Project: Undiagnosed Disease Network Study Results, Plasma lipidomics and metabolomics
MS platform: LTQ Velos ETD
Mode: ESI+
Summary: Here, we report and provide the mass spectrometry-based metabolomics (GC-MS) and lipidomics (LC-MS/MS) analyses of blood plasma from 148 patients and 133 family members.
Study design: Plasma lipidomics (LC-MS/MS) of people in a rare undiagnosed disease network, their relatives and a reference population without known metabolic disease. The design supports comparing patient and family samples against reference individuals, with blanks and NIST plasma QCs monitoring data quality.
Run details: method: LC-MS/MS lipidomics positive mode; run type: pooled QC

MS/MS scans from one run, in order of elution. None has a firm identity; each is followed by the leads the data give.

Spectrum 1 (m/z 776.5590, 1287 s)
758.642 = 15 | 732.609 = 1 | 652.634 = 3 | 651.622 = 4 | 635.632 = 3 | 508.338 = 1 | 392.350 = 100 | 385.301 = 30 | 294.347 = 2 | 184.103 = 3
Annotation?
Ion formula C45H79NO7P+; adduct and structure open. A better scan would help confirm this.

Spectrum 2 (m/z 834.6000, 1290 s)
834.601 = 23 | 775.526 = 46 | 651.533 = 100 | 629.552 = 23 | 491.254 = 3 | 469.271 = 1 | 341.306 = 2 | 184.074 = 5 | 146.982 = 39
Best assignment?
Ion formula probably C46H86NNaO8P+. Likely class: Glycerophospholipids.
Peak assignments: m/z 834.601 C46H86NNaO8P+ (precursor); m/z 775.526 C43H77NaO8P+ (loss of C3H9N); m/z 146.982 C2H5NaO4P+

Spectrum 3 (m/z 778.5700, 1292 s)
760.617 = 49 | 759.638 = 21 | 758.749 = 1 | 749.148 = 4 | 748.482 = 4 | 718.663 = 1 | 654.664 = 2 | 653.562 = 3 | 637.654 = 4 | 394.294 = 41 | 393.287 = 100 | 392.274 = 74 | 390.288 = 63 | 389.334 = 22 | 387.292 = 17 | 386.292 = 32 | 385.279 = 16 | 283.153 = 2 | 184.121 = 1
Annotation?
Ion formula probably C45H81NO7P+. A better scan would help confirm this.

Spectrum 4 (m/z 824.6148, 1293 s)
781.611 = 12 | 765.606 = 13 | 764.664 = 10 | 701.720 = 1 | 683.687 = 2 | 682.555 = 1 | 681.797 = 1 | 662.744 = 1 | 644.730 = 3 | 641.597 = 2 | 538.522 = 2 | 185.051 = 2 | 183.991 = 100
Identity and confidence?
Ion formula probably C47H87NO8P+. A better scan would help confirm this.

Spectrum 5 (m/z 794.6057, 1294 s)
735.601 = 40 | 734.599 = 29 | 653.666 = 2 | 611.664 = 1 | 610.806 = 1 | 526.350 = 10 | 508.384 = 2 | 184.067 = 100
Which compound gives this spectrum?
Ion formula probably C46H85NO7P+. A better scan would help confirm this. Some main peaks are unassigned, so the spectrum may be mixed.

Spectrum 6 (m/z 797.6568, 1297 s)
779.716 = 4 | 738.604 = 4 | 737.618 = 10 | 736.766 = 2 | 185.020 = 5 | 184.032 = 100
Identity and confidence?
Tentatively the lipid SM 41:3;O2 (C46H89N2O6P, [M+H]+). A better scan would help confirm this.
Peak assignments: m/z 737.618 C45H86O5P+ (loss of CH4N2O)

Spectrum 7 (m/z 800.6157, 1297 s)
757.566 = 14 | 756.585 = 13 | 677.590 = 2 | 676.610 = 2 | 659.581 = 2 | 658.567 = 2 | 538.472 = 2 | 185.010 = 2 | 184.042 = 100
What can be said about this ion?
Ion formula probably C45H87NO8P+.

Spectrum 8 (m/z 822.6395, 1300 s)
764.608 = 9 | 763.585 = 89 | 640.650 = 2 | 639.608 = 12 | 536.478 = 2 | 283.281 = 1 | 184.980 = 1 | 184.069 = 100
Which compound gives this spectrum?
Ion formula probably C48H89NO7P+. A better scan would help confirm this.
Peak assignments: m/z 763.585 C45H82NO6P+•; m/z 639.608 C44H79O2+

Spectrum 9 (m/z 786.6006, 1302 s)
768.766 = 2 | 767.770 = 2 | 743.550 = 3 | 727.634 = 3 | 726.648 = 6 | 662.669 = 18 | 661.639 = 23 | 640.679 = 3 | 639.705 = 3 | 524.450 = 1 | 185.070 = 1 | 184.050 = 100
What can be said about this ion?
Ion formula probably C44H85NO8P+. Likely class: Glycerophospholipids.

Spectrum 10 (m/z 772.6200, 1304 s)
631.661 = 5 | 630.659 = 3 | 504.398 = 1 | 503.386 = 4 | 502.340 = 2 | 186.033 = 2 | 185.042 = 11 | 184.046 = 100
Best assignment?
Ion formula probably C44H87NO7P+.

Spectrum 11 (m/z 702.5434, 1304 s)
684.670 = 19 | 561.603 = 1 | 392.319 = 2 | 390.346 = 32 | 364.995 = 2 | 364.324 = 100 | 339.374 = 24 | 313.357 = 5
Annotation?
Ion formula probably C39H77NO7P+. Likely class: Glycerophospholipids. A better scan would help confirm this.

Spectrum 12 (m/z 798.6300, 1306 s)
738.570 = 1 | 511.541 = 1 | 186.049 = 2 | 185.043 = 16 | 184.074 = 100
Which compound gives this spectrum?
Ion formula probably C46H87NO7P+. What was isolated is the M+2 isotope of that ion.

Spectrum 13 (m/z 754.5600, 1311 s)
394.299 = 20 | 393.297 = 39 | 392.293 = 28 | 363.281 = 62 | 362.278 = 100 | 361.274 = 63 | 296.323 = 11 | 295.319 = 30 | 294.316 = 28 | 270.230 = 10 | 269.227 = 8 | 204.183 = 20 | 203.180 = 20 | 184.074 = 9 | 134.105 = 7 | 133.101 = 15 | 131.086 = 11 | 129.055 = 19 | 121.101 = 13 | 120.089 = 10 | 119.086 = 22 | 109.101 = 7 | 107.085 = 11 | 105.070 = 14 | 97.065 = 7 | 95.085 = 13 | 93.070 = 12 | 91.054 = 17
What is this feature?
By mass alone: 133.101 C10H13+, 131.086 C10H11+, 121.101 C9H13+, 119.086 C9H11+, 109.101 C8H13+, 107.085 C8H11+, 105.070 C8H9+, 95.085 C7H11+, 93.070 C7H9+, 91.054 C7H7+.

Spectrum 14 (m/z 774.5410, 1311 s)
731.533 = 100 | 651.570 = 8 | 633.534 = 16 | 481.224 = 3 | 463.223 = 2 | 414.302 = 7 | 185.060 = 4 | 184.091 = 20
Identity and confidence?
Likely the lipid LPE 38:5 (C43H78NO7P, [M+Na]+). A better scan would help confirm this.
Peak assignments: m/z 731.533 C42H77NaO6P+ (loss of HNCO); m/z 651.570 C42H76NaO3+; m/z 633.534 C38H75NaO3P+; m/z 414.302 C26H40NO3+

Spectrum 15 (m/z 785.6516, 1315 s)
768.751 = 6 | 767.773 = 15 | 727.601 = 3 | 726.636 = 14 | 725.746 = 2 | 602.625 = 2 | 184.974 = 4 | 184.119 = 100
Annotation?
Ion formula probably C45H90N2O6P+.

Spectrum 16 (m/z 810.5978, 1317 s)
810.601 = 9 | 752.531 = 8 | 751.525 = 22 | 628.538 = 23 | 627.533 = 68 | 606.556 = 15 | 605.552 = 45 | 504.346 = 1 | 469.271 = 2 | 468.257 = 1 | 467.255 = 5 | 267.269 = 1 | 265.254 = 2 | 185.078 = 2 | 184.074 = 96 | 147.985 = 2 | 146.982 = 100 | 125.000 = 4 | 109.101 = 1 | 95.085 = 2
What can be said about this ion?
Ion formula C44H86NNaO8P+; adduct and structure open. A better scan would help confirm this.
Peak assignments: m/z 810.601 C44H86NNaO8P+ (precursor); m/z 751.525 C41H77NaO8P+ (loss of C3H9N); m/z 605.552 C39H73O4+; m/z 467.255 C23H41NaO6P+; m/z 146.982 C2H5NaO4P+

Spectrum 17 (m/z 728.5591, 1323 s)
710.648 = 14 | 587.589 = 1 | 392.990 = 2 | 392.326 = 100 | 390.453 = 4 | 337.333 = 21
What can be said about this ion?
Ion formula probably C41H79NO7P+. A better scan would help confirm this.

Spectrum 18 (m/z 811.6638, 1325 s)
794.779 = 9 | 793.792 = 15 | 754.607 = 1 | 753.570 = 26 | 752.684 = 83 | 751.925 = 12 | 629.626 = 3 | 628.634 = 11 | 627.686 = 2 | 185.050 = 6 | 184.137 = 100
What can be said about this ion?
Ion formula probably C47H92N2O6P+. A better scan would help confirm this.

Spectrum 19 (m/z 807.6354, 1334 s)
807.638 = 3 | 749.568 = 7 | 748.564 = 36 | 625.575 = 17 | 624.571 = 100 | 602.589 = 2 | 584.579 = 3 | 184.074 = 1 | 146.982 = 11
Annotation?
Tentatively the lipid SM 40:2;O2 (C45H89N2O6P, [M+Na]+).
Peak assignments: m/z 807.638 C45H89N2NaO6P+ (precursor); m/z 748.564 C42H80NNaO6P+ (loss of C3H9N); m/z 146.982 C2H5NaO4P+
